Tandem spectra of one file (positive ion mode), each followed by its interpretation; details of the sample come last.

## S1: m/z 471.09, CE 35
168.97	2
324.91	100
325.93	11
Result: Ion formula C21H20NaO11+; adduct and structure open. Another ion of the same compound would help confirm this. tR 41.1 min.

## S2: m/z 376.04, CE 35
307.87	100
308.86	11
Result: Tentative composition C15H17Cl3N3O2+. A better scan would help confirm this. tR 41.5 min.

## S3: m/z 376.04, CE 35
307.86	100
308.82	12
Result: Tentative composition C15H17Cl3N3O2+. A better scan would help confirm this. tR 41.6 min.

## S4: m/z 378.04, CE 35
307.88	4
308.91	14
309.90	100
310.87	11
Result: Tentative composition C15H17Cl3N3O2+. What was isolated is the M+2 isotope of that ion. tR 41.6 min.

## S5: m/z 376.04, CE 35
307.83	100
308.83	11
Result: Tentative composition C15H17Cl3N3O2+. A better scan would help confirm this. tR 41.7 min.

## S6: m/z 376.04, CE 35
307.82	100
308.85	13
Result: Tentative composition C15H17Cl3N3O2+. A better scan would help confirm this. tR 41.8 min.

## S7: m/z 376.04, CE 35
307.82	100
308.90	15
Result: Tentative composition C15H17Cl3N3O2+. A better scan would help confirm this. tR 42.0 min.

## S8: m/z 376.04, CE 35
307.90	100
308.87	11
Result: Tentative composition C15H17Cl3N3O2+. A better scan would help confirm this. tR 42.1 min.

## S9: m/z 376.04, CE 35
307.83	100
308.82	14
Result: Tentative composition C15H17Cl3N3O2+. A better scan would help confirm this. tR 42.2 min.

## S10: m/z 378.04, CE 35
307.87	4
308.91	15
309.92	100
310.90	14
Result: Tentative composition C15H17Cl3N3O2+. What was isolated is the M+2 isotope of that ion. tR 42.2 min.

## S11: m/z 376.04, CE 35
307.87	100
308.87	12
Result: Tentative composition C15H17Cl3N3O2+. A better scan would help confirm this. tR 42.3 min.

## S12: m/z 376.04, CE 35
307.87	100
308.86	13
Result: Tentative composition C15H17Cl3N3O2+. A better scan would help confirm this. tR 42.4 min.

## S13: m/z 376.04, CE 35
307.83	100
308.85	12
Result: Tentative composition C15H17Cl3N3O2+. A better scan would help confirm this. tR 42.5 min.

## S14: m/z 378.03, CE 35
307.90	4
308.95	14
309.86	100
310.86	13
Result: Tentative composition C15H17Cl3N3O2+. What was isolated is the M+2 isotope of that ion. tR 42.6 min.

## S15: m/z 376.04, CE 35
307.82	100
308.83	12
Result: Tentative composition C15H17Cl3N3O2+. A better scan would help confirm this. tR 42.6 min.

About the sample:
Organism listed for the study: Lotus japonicus
Instrument: LTQ-FT (Thermo Fisher Scientific)
Sample: organism: Lotus japonicus; ecotype: B-129; tissue: stem
Dataset: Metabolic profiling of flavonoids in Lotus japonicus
